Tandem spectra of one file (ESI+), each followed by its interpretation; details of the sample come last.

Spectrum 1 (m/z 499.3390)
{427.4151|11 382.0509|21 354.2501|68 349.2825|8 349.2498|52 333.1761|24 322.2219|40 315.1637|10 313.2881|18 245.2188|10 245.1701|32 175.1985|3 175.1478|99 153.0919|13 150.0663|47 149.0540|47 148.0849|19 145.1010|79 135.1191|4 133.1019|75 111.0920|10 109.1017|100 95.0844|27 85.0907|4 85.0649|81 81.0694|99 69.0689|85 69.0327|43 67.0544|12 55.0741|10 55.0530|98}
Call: Ion formula probably C31H47O5+. This spectrum alone may not be enough to confirm it. Observed at 774 s.
Assigned peaks: 67.0544 C5H7+ | 69.0327 C4H5O+ | 69.0689 C5H9+ | 81.0694 C6H9+ | 85.0649 C5H9O+ | 95.0844 C7H11+ | 109.1017 C8H13+ | 145.1010 C11H13+ | 150.0663 C9H10O2+• | 175.1478 C13H19+ | 313.2881 C23H37+

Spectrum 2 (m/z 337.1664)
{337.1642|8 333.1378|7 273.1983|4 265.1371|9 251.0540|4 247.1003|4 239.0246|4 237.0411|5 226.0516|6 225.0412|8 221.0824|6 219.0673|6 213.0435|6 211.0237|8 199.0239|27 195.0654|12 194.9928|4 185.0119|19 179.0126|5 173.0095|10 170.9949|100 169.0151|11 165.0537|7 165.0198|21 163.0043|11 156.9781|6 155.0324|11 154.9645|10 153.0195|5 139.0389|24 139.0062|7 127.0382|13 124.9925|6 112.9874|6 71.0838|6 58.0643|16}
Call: Fragments with one fitting formula: 139.0389 C7H7O3+, 58.0643 C3H8N+. No confident formula. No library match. Observed at 779 s.

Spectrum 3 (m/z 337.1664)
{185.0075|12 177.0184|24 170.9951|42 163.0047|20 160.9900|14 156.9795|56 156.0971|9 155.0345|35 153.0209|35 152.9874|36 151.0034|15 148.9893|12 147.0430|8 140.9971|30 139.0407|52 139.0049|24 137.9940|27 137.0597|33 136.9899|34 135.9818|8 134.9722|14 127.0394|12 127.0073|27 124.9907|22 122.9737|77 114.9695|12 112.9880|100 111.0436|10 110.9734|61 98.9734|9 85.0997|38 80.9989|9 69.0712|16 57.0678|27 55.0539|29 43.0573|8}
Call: Fragments with one fitting formula: 127.0394 C6H7O3+, 55.0539 C4H7+. No confident formula. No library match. Observed at 779 s.

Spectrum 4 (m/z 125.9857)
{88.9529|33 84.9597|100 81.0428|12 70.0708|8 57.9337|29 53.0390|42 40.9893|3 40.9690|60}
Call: Likely inorganic or metal-containing ion. This scan alone may not settle the call. Observed at 779 s.

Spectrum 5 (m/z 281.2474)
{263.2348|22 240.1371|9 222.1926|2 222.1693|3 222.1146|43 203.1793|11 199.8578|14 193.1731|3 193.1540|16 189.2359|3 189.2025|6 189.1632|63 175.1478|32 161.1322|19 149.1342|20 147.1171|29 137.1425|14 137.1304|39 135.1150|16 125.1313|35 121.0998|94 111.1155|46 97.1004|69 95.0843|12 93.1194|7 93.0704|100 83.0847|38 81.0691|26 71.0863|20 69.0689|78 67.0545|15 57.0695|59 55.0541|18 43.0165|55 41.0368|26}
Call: A weak lead: FA 18:2, C18H32O2, [M+H]+. Observed at 780 s.
Assigned peaks: 55.0541 C4H7+ | 57.0695 C4H9+ | 67.0545 C5H7+ | 69.0689 C5H9+ | 71.0863 C5H11+ | 81.0691 C6H9+ | 83.0847 C6H11+ | 93.0704 C7H9+ | 95.0843 C7H11+ | 97.1004 C7H13+ | 111.1155 C8H15+ | 125.1313 C9H17+ | 147.1171 C11H15+ | 203.1793 C15H23+ loss of C3H10O2

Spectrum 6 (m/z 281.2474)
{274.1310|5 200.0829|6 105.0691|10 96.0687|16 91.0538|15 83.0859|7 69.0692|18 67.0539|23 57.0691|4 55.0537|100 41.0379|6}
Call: A weak lead: FA 18:2, C18H32O2, [M+H]+. Observed at 780 s.
Assigned peaks: 41.0379 C3H5+ | 55.0537 C4H7+ | 67.0539 C5H7+ | 69.0692 C5H9+ | 83.0859 C6H11+ | 91.0538 C7H7+ | 105.0691 C8H9+

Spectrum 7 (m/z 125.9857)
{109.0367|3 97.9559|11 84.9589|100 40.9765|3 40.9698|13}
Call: Likely inorganic or metal-containing ion. Observed at 782 s.

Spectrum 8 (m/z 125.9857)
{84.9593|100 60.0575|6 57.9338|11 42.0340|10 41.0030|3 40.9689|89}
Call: Likely inorganic or metal-containing ion. This scan alone may not settle the call. Observed at 782 s.

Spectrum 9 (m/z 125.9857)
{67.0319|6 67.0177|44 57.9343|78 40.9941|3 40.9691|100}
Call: Likely inorganic or metal-containing ion. Observed at 782 s.

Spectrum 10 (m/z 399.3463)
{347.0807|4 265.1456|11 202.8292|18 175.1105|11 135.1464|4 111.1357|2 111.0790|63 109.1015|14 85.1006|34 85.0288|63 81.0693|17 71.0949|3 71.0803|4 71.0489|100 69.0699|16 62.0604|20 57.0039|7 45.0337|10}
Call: C24H47O4+; most likely C24H46O4 as [M+H]+. No structure assigned. Likely class: Fatty Acyls. Observed at 783 s.
Assigned peaks: 45.0337 C2H5O+ | 69.0699 C5H9+ | 71.0489 C4H7O+ | 81.0693 C6H9+ | 85.0288 C4H5O2+ | 85.1006 C6H13+ | 109.1015 C8H13+ | 175.1105 C12H15O+
Structure candidates for C24H46O4 [M+H]+, most likely first: Dilauroyl peroxide, CCCCCCCCCCCC(=O)OOC(=O)CCCCCCCCCCC: 0.32 | 2-(2-ethoxyethoxy)ethyl (Z)-octadec-9-enoate, CCCCCCCCC=CCCCCCCCC(=O)OCCOCCOCC: 0.03 | other: 0.65

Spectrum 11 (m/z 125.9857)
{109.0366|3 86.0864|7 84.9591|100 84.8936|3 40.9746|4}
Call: Likely inorganic or metal-containing ion. Observed at 784 s.

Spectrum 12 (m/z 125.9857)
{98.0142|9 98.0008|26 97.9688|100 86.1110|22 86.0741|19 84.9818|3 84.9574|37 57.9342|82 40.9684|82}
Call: Likely inorganic or metal-containing ion. Observed at 784 s.

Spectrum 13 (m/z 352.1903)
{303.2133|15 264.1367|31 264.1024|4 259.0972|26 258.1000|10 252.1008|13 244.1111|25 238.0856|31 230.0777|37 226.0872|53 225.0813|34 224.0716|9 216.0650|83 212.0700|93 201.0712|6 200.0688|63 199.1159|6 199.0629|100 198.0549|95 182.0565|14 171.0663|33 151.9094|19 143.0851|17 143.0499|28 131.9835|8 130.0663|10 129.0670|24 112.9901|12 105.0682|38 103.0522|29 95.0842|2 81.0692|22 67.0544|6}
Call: Ion formula probably C22H26NO3+. Observed at 784 s.
Assigned peaks: 67.0544 C5H7+ | 81.0692 C6H9+ | 143.0851 C11H11+ | 198.0549 C12H8NO2+ | 199.0629 C12H9NO2+• | 212.0700 C13H10NO2+ | 216.0650 C12H10NO3+ | 238.0856 C15H12NO2+ | 252.1008 C16H14NO2+ | 264.1367 C18H18NO+ loss of C4H8O2

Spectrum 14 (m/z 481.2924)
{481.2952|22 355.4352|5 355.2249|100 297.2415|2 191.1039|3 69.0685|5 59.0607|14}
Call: Ion formula probably C28H42NaO5+. Another ion of the same compound would help confirm this. Observed at 786 s.

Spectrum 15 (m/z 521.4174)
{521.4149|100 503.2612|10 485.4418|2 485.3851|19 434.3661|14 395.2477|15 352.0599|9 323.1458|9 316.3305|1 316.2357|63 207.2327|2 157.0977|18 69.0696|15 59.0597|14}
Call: Fragments with one fitting formula: 69.0696 C5H9+, 59.0597 C2H7N2+. No confident formula. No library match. Observed at 788 s.

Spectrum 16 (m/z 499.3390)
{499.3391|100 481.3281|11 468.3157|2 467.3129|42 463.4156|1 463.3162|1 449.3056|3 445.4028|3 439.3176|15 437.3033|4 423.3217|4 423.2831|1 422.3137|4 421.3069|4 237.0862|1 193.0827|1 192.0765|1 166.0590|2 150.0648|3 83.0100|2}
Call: C29H48NaO5+; most likely C29H48O5 as [M+Na]+. No structure assigned. Observed at 790 s.
Assigned peaks: 423.3217 C27H44NaO2+ loss of C2H4O3 | 439.3176 C27H44NaO3+ loss of C2H4O2 | 467.3129 C28H44NaO4+ loss of CH4O | 481.3281 C29H46NaO4+ loss of H2O | 499.3391 C29H48NaO5+ (precursor)
Structure candidates for C29H48O5 [M+Na]+, most likely first: CCCC(C)C1OC1CC(C)C=CC=C(C)C1OC(=O)CC(O)CCC(C)(OC)CC=CC1C: 0.30 | COC1C=C2C3(O)CCC(C(C)C=CC(C)C(C)C)C3(C)CCC2(O)C2(C)CCC(O)CC12O: 0.06 | other: 0.64

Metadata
Organism or sample type: Aspergillus section Flavi
Mass spectrometer: Agilent Quadrupole Time-of-Flight LC/MS
Preparation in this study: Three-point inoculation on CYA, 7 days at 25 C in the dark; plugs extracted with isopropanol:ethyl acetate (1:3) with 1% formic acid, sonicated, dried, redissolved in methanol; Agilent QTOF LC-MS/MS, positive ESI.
Material: agar culture plugs
Time: 7 days
Medium: Czapek yeast agar (CYA)
Extract: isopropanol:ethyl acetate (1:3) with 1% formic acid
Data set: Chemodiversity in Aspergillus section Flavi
